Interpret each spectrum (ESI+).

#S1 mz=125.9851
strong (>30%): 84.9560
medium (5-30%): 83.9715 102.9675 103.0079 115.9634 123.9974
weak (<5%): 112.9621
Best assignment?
Probably not a sample metabolite as such: calcium adduct ion, CaC3H4NO2+. Estimated probability 0.65. Elutes at 462 s.

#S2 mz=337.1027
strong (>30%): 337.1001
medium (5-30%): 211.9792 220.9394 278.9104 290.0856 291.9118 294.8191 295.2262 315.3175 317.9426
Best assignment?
Composition C18H18NaO5+; not identified further. Another ion of the same compound would help confirm this. Some main peaks are unassigned, so the spectrum may be mixed. Elutes at 452 s.

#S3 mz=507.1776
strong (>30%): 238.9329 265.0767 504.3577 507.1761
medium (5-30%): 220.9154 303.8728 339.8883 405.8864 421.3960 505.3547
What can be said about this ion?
Tentative composition C30H28NaO6+. A better scan would help confirm this. Some main peaks are unassigned, so the spectrum may be mixed. Elutes at 471 s.

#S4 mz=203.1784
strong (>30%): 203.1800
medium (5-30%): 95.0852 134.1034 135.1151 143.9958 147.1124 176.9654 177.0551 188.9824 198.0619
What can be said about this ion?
Composition C15H23+; not identified further. A better scan would help confirm this. Elutes at 480 s.

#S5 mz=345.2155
strong (>30%): 345.2161 [C16H35NaO4P+ (precursor)]
medium (5-30%): 120.9660 233.0879 [C8H19NaO4P+]
weak (<5%): 118.9172 125.0651 159.0551 251.1060 252.9370 305.0610 316.9202
What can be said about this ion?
Likely Bis(2-ethylhexyl) phosphate, CCCCC(CC)COP(=O)(O)OCC(CC)CCCC (C16H35O4P, [M+Na]+). Likely class: Organic phosphoric acids and derivatives. Estimated probability 0.85. Elutes at 465 s.
Chance of each structure for C16H35O4P [M+Na]+: Bis(2-ethylhexyl) phosphate, CCCCC(CC)COP(=O)(O)OCC(CC)CCCC, p=0.85; not listed, p=0.15

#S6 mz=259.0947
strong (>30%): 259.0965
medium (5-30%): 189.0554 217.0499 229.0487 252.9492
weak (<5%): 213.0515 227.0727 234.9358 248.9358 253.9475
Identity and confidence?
Tentative composition C15H15O4+. Elutes at 454 s.

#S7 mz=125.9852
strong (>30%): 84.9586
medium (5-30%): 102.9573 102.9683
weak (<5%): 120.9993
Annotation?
Probably not a sample metabolite as such: calcium adduct ion, CaC3H4NO2+. A better scan would help confirm this. Estimated probability 0.88. Elutes at 461 s.

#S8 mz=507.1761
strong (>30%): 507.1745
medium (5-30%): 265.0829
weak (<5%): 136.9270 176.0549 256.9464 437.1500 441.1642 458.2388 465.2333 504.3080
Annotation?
Tentative composition C30H28NaO6+. A better scan would help confirm this. Estimated probability 0.83. Elutes at 467 s.

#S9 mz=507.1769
strong (>30%): 507.1764 [C30H28NaO6+ (precursor)]
medium (5-30%): 265.0812 [C15H14NaO3+] 457.2411
weak (<5%): 188.9283 234.9245 238.9343 377.8786 409.1901 439.0235 446.8531
Identity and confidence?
Tentative composition C30H28NaO6+. A better scan would help confirm this. Estimated probability 0.84. Elutes at 468 s.

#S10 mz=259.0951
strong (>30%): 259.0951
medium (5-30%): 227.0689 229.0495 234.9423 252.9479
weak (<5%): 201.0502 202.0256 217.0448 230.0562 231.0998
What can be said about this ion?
Composition C15H15O4+; not identified further. A better scan would help confirm this. Elutes at 470 s.

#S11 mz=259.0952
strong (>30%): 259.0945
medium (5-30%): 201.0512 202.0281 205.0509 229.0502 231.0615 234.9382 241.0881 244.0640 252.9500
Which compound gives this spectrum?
Composition C15H15O4+; not identified further. A better scan would help confirm this. Elutes at 449 s.

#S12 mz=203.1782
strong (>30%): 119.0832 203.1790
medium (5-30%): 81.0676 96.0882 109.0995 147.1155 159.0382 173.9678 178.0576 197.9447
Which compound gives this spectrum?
Tentative composition C15H23+. Elutes at 479 s.

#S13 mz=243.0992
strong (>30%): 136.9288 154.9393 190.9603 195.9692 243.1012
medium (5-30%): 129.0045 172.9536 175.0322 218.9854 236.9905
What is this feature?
Composition C15H15O3+; not identified further. A better scan would help confirm this. Some main peaks are unassigned, so the spectrum may be mixed. Elutes at 470 s.

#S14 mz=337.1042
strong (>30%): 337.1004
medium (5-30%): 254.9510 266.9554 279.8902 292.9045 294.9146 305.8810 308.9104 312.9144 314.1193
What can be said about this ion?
Tentative composition C18H18NaO5+. Another ion of the same compound would help confirm this. Elutes at 453 s.

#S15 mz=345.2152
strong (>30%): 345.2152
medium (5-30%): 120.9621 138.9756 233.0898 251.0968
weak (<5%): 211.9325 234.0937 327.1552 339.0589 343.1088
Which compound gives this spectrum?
Tentatively Bis(2-ethylhexyl) phosphate, CCCCC(CC)COP(=O)(O)OCC(CC)CCCC (C16H35O4P, [M+Na]+). Elutes at 464 s.

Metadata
Organism: Citrus sinensis
Instrument: maXis 4G
Preparation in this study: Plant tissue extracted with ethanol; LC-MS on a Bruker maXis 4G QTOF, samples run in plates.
Hlb disease rating: 3
Strain: Valencia
Genotype: rootstock: Swingle
Material: Roots
Data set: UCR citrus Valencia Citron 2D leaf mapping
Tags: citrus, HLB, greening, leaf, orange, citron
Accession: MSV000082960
